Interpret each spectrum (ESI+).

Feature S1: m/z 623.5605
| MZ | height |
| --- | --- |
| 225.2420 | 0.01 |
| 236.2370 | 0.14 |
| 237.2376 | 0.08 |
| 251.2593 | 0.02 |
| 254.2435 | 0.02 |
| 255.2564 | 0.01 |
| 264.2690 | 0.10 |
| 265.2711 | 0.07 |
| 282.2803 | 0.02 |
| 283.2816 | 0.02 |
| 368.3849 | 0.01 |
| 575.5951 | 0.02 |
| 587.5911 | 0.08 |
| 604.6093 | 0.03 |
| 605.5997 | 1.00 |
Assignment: The ion is C39H75O5+. Much of the strong signal is not assigned to this ion. Retention time: 8.6 min.

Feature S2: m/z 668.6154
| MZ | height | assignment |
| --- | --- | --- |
| 264.2690 | 0.09 | C18H34N+ |
| 265.2502 | 0.02 |  |
| 265.2728 | 0.04 |  |
| 282.2764 | 0.10 |  |
| 300.2910 | 0.13 | C18H38NO2+ |
| 318.3007 | 0.06 | C18H40NO3+ |
| 339.2856 | 0.10 |  |
| 368.3885 | 0.04 |  |
| 369.0834 | 0.02 |  |
| 369.3084 | 0.02 |  |
| 369.3373 | 0.11 | C23H45O3+ |
| 395.3122 | 0.05 |  |
| 563.5008 | 0.05 |  |
| 614.6273 | 0.05 |  |
| 632.6029 | 0.03 |  |
| 632.6361 | 0.14 |  |
| 632.9937 | 0.02 |  |
| 633.5800 | 0.93 | C41H77O4+ (loss of H2O + NH3) |
| 635.3039 | 0.02 |  |
| 650.6402 | 1.00 |  |
| 651.3270 | 0.03 |  |
| 651.5915 | 0.10 | C41H79O5+ (loss of NH3) |
Assignment: The ion is C41H82NO5+. Class: Glycerolipids. Estimated probability 0.98. Retention time: 8.7 min.

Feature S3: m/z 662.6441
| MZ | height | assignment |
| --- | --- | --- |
| 264.2699 | 0.02 |  |
| 266.2849 | 0.03 |  |
| 278.2845 | 0.33 | C19H36N+ |
| 296.2954 | 0.04 | C19H38NO+ |
| 614.6254 | 0.04 |  |
| 626.6227 | 0.12 | C43H80NO+ (loss of 2 H2O) |
| 642.5229 | 0.01 |  |
| 644.6312 | 1.00 | C43H82NO2+ (loss of H2O) |
| 662.6400 | 0.30 | C43H84NO3+ (precursor) |
Assignment: A weak lead: Cer 43:2;O2, C43H83NO3, [M+H]+. Estimated probability 0.59. Retention time: 8.7 min.

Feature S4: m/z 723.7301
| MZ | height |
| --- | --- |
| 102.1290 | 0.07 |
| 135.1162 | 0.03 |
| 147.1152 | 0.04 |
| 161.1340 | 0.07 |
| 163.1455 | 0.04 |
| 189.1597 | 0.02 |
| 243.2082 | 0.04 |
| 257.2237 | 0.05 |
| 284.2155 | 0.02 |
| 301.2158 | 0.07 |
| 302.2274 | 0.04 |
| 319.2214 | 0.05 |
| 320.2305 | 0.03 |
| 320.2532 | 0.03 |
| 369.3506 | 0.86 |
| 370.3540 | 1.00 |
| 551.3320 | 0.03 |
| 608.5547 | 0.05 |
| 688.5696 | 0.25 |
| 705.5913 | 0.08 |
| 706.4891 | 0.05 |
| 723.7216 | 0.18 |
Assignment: Ranked ion formulas (unconfirmed): C46H95N2O3+ (49% of fragment height). Retention time: 8.6 min.

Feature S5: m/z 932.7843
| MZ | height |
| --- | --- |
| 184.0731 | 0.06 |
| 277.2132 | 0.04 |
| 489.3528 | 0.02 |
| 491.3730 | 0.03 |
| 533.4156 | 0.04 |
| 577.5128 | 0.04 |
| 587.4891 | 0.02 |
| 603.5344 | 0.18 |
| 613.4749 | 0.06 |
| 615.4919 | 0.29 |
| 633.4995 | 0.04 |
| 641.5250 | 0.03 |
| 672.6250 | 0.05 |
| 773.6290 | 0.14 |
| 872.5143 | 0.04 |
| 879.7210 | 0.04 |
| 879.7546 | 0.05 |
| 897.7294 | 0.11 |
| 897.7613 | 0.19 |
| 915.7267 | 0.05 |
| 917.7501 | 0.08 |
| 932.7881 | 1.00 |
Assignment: The ion is C57H106NO8+. This scan alone may not settle the call. Retention time: 8.9 min.

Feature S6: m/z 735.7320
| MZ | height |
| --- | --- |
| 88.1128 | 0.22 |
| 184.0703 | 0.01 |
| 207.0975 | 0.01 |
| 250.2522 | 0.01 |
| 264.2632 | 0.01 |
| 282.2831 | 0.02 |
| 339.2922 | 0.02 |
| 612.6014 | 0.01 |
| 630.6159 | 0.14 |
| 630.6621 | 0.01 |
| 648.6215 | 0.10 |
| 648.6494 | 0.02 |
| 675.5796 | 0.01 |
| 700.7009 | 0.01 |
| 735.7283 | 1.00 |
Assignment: Fragments with one fitting formula: 88.1128 C5H14N+. Ranked ion formulas (unconfirmed): C47H95N2O3+ (53% of fragment height). Retention time: 8.6 min.

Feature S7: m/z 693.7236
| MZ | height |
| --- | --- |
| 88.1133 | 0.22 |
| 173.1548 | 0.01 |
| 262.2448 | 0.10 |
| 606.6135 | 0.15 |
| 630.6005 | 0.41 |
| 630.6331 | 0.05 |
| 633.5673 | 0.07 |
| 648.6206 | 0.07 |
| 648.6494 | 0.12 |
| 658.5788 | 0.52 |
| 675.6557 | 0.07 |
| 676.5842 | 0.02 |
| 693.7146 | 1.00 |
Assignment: Reads as inorganic or metal-containing ion. Estimated probability 0.80. Retention time: 8.7 min.

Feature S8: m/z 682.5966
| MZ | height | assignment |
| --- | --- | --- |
| 265.2502 | 0.02 |  |
| 383.3153 | 0.30 | C23H43O4+ |
| 385.3437 | 0.06 |  |
| 409.3292 | 0.40 | C25H45O4+ |
| 411.3534 | 0.04 |  |
| 437.3565 | 0.07 |  |
| 439.3808 | 0.03 | C27H51O4+ |
| 465.3891 | 0.02 |  |
| 467.4070 | 0.02 | C29H55O4+ |
| 497.2742 | 0.01 |  |
| 549.4837 | 0.05 |  |
| 549.4988 | 0.02 |  |
| 577.5140 | 0.34 |  |
| 608.4016 | 0.01 |  |
| 609.4325 | 0.01 |  |
| 633.6501 | 0.01 |  |
| 647.5779 | 0.01 |  |
| 664.6428 | 0.02 |  |
| 664.6680 | 0.08 |  |
| 665.4521 | 0.05 |  |
| 680.3810 | 0.02 |  |
| 682.5961 | 1.00 | C41H80NO6+ (precursor) |
Assignment: Ion formula probably C41H80NO6+. Retention time: 8.9 min.

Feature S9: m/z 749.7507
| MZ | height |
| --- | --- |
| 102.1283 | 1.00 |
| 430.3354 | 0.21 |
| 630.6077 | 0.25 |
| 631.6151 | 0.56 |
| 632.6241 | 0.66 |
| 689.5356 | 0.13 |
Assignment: Fragments with one fitting formula: 102.1283 C6H16N+. Ranked ion formulas (unconfirmed): C48H97N2O3+ (47% of fragment height). Retention time: 8.5 min.

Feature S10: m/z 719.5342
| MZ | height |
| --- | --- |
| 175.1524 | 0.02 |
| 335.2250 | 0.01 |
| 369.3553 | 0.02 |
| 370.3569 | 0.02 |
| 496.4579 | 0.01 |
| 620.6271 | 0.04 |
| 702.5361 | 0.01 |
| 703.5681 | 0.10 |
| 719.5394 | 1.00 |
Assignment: Ion formula probably C45H76KO4+. This ion alone may not settle the call. Retention time: 8.8 min.

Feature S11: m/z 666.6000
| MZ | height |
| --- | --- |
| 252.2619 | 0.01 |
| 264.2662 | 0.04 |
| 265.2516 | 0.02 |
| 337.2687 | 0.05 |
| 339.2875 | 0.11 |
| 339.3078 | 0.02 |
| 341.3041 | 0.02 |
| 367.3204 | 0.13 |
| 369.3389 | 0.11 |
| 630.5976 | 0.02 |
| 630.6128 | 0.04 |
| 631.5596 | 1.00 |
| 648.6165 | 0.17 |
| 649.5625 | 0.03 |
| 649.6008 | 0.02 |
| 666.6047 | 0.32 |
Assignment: The ion is C41H80NO5+. This scan alone may not settle the call. Retention time: 8.6 min.

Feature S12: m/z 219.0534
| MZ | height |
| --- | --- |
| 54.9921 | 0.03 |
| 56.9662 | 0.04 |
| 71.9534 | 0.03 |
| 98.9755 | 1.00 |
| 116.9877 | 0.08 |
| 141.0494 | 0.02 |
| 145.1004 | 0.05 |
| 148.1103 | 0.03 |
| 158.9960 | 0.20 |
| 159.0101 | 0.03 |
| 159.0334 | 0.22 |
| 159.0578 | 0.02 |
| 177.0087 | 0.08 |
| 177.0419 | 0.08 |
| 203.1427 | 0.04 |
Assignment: Reads as metal adduct ion. Estimated probability 0.60. Retention time: 8.6 min.

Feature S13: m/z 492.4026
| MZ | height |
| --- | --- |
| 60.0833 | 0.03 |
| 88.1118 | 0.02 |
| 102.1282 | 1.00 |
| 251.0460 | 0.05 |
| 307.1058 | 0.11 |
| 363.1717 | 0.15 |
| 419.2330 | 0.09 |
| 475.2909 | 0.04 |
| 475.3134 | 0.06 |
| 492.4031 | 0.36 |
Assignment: Ion formula probably C30H54NO4+. This scan alone may not settle the call. Estimated probability 0.76. Retention time: 8.7 min.

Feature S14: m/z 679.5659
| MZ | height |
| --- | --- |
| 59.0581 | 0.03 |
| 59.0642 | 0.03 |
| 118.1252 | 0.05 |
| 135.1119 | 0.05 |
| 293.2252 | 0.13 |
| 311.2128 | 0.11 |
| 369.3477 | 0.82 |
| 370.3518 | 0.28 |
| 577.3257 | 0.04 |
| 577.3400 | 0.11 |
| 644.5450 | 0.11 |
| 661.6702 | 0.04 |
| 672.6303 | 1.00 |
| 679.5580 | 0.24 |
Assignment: Ion formula probably C45H75O4+. This scan alone may not settle the call. Retention time: 8.9 min.

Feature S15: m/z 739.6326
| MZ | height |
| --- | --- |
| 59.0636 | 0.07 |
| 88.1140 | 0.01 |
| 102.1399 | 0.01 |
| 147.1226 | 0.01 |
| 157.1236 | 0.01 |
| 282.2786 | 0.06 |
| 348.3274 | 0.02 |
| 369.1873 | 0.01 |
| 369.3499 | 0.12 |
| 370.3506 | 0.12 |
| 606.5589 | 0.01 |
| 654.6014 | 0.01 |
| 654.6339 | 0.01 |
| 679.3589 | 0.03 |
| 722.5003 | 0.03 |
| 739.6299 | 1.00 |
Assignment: Ion formula probably C47H83N2O4+. This ion alone may not settle the call. Retention time: 8.6 min.

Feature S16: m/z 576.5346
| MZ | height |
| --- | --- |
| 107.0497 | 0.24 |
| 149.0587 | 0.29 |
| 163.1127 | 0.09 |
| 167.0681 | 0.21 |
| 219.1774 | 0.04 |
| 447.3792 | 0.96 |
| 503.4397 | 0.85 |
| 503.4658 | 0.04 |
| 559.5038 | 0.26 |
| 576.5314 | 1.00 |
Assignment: Fragments with one fitting formula: 163.1127 C11H15O+, 107.0497 C7H7O+. Retention time: 8.8 min.

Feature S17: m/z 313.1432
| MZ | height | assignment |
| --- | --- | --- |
| 91.0545 | 0.80 | C7H7+ |
| 149.0233 | 1.00 | C8H5O3+ |
| 205.0865 | 0.15 | C12H13O3+ |
| 277.2147 | 0.13 |  |
| 313.1435 | 0.36 | C19H21O4+ (precursor) |
Assignment: [M+H]+ of C19H20O4; probably Benzyl butyl phthalate, CCCCOC(=O)c1ccccc1C(=O)OCc1ccccc1 or a near isomer. Class: Benzene and substituted derivatives. Estimated probability 0.81. Retention time: 8.9 min.
Possible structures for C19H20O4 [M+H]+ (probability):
- Benzyl butyl phthalate, CCCCOC(=O)c1ccccc1C(=O)OCc1ccccc1, p=0.45
- none of these, p=0.55

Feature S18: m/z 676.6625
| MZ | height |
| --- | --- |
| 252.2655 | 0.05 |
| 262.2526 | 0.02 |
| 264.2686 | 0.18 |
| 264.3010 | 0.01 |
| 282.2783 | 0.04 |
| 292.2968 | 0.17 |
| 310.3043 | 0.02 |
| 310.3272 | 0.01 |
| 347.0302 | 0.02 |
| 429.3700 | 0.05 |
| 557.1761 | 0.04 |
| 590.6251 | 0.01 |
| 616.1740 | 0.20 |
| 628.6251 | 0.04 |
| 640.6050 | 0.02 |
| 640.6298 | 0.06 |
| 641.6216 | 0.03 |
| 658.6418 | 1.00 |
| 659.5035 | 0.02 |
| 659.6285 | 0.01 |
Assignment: Ion formula probably C44H86NO3+. This scan alone may not settle the call. Retention time: 9.0 min.

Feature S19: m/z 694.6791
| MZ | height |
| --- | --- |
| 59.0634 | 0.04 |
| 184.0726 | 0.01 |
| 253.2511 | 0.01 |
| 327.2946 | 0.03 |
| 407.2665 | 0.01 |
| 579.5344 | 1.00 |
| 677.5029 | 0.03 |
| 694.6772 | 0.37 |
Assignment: Reads as inorganic or metal-containing ion. Estimated probability 0.80. Retention time: 8.8 min.

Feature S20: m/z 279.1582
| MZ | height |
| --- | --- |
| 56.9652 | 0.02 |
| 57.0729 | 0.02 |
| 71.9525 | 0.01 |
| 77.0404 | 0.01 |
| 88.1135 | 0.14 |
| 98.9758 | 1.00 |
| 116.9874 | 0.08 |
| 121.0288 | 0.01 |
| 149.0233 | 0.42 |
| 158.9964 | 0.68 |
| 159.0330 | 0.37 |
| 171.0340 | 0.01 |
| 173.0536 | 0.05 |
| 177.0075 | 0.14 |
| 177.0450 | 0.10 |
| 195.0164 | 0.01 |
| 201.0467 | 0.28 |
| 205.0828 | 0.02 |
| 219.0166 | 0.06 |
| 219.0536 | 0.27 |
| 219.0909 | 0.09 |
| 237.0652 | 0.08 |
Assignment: Probably not a sample metabolite as such: calcium adduct ion, CaC10H27N2O4+. Estimated probability 0.73. Retention time: 8.7 min.

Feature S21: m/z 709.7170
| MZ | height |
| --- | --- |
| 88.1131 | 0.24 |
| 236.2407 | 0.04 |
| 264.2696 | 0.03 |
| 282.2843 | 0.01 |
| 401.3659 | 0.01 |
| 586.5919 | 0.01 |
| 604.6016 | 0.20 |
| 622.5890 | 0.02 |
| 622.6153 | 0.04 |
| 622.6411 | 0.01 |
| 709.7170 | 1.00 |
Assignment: Fragments with one fitting formula: 88.1131 C5H14N+. Ranked ion formulas (unconfirmed): C45H93N2O3+ (49% of fragment height). Retention time: 8.5 min.

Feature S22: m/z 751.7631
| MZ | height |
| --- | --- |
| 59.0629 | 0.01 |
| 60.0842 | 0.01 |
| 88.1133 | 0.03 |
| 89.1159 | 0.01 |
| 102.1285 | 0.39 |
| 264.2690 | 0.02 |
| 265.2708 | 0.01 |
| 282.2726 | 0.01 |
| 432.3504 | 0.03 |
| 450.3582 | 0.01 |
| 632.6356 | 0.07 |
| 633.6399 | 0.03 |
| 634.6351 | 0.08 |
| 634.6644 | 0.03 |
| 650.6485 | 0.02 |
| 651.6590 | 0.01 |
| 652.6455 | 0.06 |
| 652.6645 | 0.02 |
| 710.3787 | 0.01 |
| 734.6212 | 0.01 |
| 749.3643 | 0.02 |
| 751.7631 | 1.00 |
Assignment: Fragments with one fitting formula: 102.1285 C6H16N+. Ranked ion formulas (unconfirmed): C48H99N2O3+ (56% of fragment height). Retention time: 8.9 min.

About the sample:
Study design: Plasma metabolomics of high and low capacity running rats fed ad libitum or calorie restricted (40%) for one year. Animals were sampled fed or fasted. The aim is to link caloric restriction effects to intrinsic oxidative capacity.
Method: reversed phase LC-QTOF
Run type: pooled QC
Dataset: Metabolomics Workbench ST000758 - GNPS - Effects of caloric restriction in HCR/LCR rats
